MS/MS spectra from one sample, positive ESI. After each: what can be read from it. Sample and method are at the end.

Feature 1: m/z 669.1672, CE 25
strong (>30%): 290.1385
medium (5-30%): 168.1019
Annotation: Unassigned.

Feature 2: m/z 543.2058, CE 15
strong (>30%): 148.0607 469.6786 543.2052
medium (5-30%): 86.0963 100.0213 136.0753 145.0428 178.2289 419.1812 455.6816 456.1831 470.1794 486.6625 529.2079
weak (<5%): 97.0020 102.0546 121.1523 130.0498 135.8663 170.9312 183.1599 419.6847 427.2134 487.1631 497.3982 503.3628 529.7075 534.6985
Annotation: By mass alone: 148.0607 C5H10NO4+, 130.0498 C5H8NO3+, 86.0963 C5H12N+.

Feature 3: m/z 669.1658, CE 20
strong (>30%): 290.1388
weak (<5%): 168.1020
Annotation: Ranked ion formulas (unconfirmed): C23H34N4O17P+ 0.15.

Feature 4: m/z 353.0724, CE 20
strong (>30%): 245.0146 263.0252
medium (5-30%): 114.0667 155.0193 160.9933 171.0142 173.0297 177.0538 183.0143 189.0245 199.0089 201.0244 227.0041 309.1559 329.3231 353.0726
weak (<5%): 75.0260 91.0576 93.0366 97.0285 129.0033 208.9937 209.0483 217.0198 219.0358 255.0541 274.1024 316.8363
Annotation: Ranked ion formulas (unconfirmed): C12H17O12+ 0.55. The first would be C12H16O12 as [M+H]+. If C12H17O12+: fragments: 263.0252 C5H11O12+, 245.0146 C5H9O11+, 227.0041 C5H7O10+, 219.0358 C4H11O10+, 217.0198 C4H9O10+, 201.0244 C4H9O9+, 199.0089 C4H7O9+, 189.0245 C3H9O9+, 183.0143 C4H7O8+, 173.0297 C3H9O8+, 171.0142 C3H7O8+, 160.9933 CH5O9+, 155.0193 C3H7O7+, 97.0285 C5H5O2+.

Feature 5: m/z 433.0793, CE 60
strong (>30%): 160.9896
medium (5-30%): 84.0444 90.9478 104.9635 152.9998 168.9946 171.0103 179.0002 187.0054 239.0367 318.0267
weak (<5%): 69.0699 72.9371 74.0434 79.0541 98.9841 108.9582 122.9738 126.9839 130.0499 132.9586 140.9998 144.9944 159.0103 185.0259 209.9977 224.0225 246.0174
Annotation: Ranked ion formulas (unconfirmed): C15H24NaO9P2+ 0.27. By mass alone: 84.0444 C4H6NO+.

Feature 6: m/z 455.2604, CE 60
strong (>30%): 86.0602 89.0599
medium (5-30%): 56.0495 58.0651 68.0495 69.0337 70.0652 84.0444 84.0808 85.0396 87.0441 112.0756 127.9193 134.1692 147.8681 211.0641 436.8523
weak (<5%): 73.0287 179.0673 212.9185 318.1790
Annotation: Ranked ion formulas (unconfirmed): C19H39N2O10+ 0.24. By mass alone: 112.0756 C6H10NO+, 89.0599 C4H9O2+, 87.0441 C4H7O2+, 86.0602 C4H8NO+, 85.0396 C3H5N2O+, 84.0808 C5H10N+, 84.0444 C4H6NO+, 70.0652 C4H8N+, 69.0337 C4H5O+, 68.0495 C4H6N+, 58.0651 C3H8N+, 56.0495 C3H6N+.

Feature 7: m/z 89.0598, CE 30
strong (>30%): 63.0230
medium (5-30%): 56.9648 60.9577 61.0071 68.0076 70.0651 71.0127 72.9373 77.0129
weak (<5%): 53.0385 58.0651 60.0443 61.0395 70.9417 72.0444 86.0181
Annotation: Ion formula C4H9O2+; adduct and structure open. May be an in-source fragment.

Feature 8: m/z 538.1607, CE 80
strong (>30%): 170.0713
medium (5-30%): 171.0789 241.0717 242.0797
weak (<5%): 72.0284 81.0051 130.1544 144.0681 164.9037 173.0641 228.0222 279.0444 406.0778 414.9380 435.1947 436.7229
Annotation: Ion C22H28N5O9S+, likely [M+H]+ of C22H27N5O9S; structure open. This scan alone may not settle the call.
Assigned peaks: 173.0641: C8H13O2S+
Chance of each structure for C22H27N5O9S [M+H]+: 10% CC(=O)NC(CSCc1cc2c(cc1C)nc1c(=O)[nH]c(=O)nc-1n2CC(O)C(O)C(O)CO)C(=O)O (in silico); 90% none of these

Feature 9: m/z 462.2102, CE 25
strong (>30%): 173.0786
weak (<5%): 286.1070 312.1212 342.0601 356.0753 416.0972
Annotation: No confident match or formula.

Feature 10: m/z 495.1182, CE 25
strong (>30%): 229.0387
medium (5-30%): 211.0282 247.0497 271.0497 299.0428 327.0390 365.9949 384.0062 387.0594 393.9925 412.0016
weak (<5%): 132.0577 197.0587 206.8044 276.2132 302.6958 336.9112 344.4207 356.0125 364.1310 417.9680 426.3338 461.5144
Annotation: Ranked ion formulas (unconfirmed): C20H23N4O9S+ 0.11.

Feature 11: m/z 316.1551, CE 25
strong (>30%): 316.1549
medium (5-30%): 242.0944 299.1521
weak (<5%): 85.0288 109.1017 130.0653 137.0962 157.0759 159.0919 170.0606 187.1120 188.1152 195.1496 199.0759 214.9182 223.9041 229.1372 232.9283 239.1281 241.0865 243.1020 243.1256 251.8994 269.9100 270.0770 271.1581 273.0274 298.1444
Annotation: Ion formula probably C18H22NO4+.
Assigned peaks: 316.1549: precursor; 299.1521: C18H21NO3+•; 298.1444: C18H20NO3+ (H2O lost); 271.1581: C17H21NO2+•; 243.1256: C15H17NO2+•; 243.1020: C15H15O3+ (C3H7NO lost); 242.0944: C15H14O3+•; 241.0865: C15H13O3+ (C3H9NO lost); 239.1281: C13H19O4+ (C5H3N lost); 199.0759: C13H11O2+; 187.1120: C13H15O+; 170.0606: C11H8NO+; 137.0962: C9H13O+; 130.0653: C9H8N+; 109.1017: C8H13+; 85.0288: C4H5O2+

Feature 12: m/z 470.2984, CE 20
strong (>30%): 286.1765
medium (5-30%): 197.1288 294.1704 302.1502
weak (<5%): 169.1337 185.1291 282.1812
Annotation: Ion C22H40N5O6+, likely [M+H]+ of C22H39N5O6; structure open. Likely class: Polypeptides.
Assigned peaks: 294.1704: C16H24NO4+; 286.1765: C13H24N3O4+; 197.1288: C10H17N2O2+; 169.1337: C9H17N2O+
Chance of each structure for C22H39N5O6 [M+H]+: 6% CCC(C)C(NC(=O)C(C)N)C(=O)N1CCCC1C(=O)NC(C(=O)NC(C)C(=O)O)C(C)C (in silico); 4% CC(C)CC(NC(=O)C(C)N)C(=O)N1CCCC1C(=O)NC(C(=O)NC(C)C(=O)O)C(C)C (in silico); 90% none of these

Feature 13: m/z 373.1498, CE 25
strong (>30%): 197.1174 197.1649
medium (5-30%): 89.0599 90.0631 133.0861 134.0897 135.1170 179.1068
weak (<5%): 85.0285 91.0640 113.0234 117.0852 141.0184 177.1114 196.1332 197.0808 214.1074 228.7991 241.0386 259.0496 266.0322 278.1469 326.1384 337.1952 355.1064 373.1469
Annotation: Ion C17H25O9+, likely [M+H]+ of C17H24O9; structure open.
Assigned peaks: 373.1469: precursor; 197.1174: C11H17O3+; 197.0808: C10H13O4+; 179.1068: C11H15O2+; 141.0184: C6H5O4+; 135.1170: C10H15+; 133.0861: C6H13O3+; 89.0599: C4H9O2+

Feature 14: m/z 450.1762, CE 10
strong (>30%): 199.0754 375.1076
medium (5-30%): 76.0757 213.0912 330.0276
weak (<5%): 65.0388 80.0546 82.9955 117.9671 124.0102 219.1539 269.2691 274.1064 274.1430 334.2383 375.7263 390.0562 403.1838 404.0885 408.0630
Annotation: Ranked ion formulas (unconfirmed): C22H28NO9+ 0.61. If C22H28NO9+: fragments: 375.1076 C19H19O8+, 213.0912 C14H13O2+, 199.0754 C13H11O2+, 65.0388 C5H5+.

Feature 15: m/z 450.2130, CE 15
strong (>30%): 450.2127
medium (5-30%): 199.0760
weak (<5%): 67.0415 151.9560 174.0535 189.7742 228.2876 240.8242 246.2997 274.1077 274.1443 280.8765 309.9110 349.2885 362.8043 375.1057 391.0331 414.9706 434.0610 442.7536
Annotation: Ion C23H32NO8+, likely [M+H]+ of C23H31NO8; structure open. This scan alone may not settle the call.
Assigned peaks: 450.2127: precursor; 274.1443: C16H20NO3+; 274.1077: C15H16NO4+; 199.0760: C13H11O2+
Chance of each structure for C23H31NO8 [M+H]+: 8% C[N+]1([O-])CCC23CCCCC2C1Cc1ccc(OC2OC(C(=O)O)C(O)C(O)C2O)cc13 (in silico); 8% CN1CCC23CCCCC2C1C(O)c1ccc(OC2OC(C(=O)O)C(O)C(O)C2O)cc13; 84% none of these

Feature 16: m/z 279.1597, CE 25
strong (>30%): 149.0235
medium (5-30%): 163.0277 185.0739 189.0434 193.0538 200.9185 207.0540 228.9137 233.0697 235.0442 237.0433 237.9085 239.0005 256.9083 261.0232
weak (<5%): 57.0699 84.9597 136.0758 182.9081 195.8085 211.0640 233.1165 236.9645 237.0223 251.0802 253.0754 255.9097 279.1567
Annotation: Ion formula probably C16H23O4+. Likely class: Benzene and substituted derivatives.
Assigned peaks: 279.1567: precursor; 149.0235: C8H5O3+
Chance of each structure for C16H22O4 [M+H]+: 9% Diisobutyl phthalate, CC(C)COC(=O)c1ccccc1C(=O)OCC(C)C; 9% Dibutyl phthalate, CCCCOC(=O)c1ccccc1C(=O)OCCCC; 6% Octyl hydrogen phthalate, CCCCCCCCOC(=O)c1ccccc1C(=O)O; 5% MEHP, CCCCC(CC)COC(=O)c1ccccc1C(=O)O; 71% none of these

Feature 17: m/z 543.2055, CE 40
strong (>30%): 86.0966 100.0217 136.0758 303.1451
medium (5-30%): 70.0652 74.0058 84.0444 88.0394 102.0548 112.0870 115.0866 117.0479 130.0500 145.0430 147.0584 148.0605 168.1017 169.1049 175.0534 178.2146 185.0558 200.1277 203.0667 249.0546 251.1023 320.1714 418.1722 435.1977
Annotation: By mass alone: 148.0605 C5H10NO4+, 136.0758 C8H10NO+, 130.0500 C5H8NO3+, 115.0866 C5H11N2O+, 112.0870 C5H10N3+, 102.0548 C4H8NO2+, 88.0394 C3H6NO2+, 86.0966 C5H12N+, 84.0444 C4H6NO+, 70.0652 C4H8N+.

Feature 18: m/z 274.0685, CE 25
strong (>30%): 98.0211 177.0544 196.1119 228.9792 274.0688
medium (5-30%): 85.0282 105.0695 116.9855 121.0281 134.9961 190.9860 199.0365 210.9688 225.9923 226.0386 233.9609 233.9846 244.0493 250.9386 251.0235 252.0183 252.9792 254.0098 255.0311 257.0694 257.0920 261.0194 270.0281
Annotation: Ion formula probably C12H13NNaO5+. This ion alone may not settle the call. Some main peaks are unassigned, so the spectrum may be mixed.

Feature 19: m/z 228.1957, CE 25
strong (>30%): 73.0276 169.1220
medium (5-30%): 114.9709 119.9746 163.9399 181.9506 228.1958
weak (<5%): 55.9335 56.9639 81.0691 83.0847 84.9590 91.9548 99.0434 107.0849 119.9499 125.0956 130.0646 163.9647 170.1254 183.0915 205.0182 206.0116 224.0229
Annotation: Ion formula probably C13H26NO2+. This scan alone may not settle the call.
Assigned peaks: 228.1958: precursor; 169.1220: C10H17O2+ (C3H9N lost); 99.0434: C5H7O2+; 73.0276: C3H5O2+

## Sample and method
Organism listed for the study: Homo sapiens
Data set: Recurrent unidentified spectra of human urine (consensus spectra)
